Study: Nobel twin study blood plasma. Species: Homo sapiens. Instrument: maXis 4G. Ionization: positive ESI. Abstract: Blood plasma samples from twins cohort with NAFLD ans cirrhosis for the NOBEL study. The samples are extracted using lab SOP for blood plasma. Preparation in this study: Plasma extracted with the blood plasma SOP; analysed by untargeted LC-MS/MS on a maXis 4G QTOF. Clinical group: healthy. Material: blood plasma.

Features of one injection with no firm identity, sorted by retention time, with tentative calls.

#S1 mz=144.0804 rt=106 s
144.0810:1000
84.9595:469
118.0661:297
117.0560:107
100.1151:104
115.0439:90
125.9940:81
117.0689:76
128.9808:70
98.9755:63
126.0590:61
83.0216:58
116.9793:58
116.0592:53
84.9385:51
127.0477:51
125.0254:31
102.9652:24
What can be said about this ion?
Ion formula probably C10H10N+. This scan alone may not settle the call.

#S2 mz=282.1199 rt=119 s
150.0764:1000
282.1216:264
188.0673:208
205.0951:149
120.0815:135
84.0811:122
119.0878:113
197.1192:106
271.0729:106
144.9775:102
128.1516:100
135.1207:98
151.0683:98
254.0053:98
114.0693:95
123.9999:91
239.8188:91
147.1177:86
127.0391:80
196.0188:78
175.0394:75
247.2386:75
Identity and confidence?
Ion formula probably C11H16N5O4+.
Peaks:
- 282.1216 = precursor
- 205.0951 = C9H11N5O+•
- 188.0673 = C6H10N3O4+ (loss of C5H6N2)
- 127.0391 = C6H7O3+
- 120.0815 = C8H10N+
- 84.0811 = C5H10N+

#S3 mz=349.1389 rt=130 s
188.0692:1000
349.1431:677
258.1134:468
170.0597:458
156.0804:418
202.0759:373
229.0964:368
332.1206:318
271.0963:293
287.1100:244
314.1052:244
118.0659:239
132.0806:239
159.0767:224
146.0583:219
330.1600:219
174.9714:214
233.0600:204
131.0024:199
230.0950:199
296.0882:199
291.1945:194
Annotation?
Losses from the precursor: C8H13NO5 to 146.0583. Fragments with one fitting formula: 159.0767 C6H11N2O3+, 156.0804 C11H10N+, 132.0806 C9H10N+. Formula: undetermined. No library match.

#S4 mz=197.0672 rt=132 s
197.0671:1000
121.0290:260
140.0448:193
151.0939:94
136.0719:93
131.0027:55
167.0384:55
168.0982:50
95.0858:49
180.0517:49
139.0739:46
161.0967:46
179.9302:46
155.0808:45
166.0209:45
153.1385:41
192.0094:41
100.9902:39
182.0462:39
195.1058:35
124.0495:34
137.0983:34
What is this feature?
Ion formula probably C7H9N4O3+.

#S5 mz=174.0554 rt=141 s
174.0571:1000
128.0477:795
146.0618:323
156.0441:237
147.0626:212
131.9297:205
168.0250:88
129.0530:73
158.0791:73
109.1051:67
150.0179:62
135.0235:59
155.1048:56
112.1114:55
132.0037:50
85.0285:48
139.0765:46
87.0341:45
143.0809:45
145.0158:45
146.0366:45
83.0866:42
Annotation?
Losses from the precursor: H2O to 156.0441. Formula: undetermined. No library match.

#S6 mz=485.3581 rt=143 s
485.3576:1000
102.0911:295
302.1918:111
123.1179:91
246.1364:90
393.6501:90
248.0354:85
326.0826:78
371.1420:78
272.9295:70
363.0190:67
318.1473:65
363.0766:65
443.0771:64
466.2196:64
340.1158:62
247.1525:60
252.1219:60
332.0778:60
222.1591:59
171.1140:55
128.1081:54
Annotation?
Fragments with one fitting formula: 102.0911 C5H12NO+. Formula: undetermined. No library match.

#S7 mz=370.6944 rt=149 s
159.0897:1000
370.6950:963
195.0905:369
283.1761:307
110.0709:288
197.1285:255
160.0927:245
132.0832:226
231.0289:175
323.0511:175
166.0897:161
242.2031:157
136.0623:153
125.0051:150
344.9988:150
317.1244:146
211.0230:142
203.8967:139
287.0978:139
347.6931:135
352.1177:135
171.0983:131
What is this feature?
Fragments with one fitting formula: 110.0709 C5H8N3+. Formula: undetermined. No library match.

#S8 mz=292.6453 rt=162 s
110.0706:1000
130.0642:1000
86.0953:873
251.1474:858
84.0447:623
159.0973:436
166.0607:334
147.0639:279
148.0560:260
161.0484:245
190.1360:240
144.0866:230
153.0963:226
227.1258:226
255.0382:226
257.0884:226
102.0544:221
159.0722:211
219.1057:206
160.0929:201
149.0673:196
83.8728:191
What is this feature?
Fragments with one fitting formula: 84.0447 C4H6NO+. Formula: undetermined. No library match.

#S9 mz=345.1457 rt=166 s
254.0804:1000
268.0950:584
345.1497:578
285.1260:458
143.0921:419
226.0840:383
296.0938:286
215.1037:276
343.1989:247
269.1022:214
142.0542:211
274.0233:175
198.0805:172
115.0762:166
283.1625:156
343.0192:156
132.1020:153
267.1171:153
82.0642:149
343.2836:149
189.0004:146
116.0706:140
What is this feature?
Fragments with one fitting formula: 143.0921 C5H11N4O+, 132.1020 C6H14NO2+, 116.0706 C5H10NO2+. Formula: undetermined. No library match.

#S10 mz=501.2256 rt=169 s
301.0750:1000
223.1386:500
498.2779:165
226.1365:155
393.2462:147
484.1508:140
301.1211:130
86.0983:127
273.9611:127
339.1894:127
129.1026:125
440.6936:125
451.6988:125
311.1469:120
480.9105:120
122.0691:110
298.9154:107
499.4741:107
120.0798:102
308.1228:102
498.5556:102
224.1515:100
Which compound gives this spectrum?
Fragments with one fitting formula: 129.1026 C6H13N2O+. Formula: undetermined. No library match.

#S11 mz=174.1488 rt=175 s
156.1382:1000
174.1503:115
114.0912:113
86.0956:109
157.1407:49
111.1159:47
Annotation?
Ion C9H20NO2+, likely [M+H]+ of C9H19NO2; structure open.
Peaks:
- 174.1503 = precursor
- 156.1382 = C9H18NO+ (loss of H2O)
- 114.0912 = C6H12NO+ (loss of C3H8O)
- 111.1159 = C8H15+ (loss of CH5NO2)
- 86.0956 = C5H12N+ (loss of C4H8O2)

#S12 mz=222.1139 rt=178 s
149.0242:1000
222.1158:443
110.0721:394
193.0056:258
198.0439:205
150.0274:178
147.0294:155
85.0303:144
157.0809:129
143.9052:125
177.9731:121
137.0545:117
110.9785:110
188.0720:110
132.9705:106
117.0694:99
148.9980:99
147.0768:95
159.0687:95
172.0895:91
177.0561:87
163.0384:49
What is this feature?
Fragments with one fitting formula: 117.0694 C9H9+. Formula: undetermined. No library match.

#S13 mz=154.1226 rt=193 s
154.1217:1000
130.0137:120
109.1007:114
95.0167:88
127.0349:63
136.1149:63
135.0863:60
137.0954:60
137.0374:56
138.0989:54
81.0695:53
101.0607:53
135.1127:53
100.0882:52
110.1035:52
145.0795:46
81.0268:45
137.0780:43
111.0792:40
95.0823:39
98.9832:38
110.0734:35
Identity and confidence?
The ion is C9H16NO+.

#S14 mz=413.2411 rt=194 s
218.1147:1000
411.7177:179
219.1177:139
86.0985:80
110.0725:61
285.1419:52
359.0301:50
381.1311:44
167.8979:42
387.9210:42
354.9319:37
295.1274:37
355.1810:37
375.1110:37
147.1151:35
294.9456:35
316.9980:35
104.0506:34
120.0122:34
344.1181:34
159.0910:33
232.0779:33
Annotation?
Ion formula probably C22H34N2NaO4+.
Peaks:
- 218.1147 = C11H17NNaO2+

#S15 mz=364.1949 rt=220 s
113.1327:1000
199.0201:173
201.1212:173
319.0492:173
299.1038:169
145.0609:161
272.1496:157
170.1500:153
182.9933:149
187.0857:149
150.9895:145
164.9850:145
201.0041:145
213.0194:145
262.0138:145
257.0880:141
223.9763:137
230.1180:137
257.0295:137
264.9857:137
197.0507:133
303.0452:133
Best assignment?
Fragments with one fitting formula: 145.0609 C5H9N2O3+, 113.1327 C8H17+. Formula: undetermined. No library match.
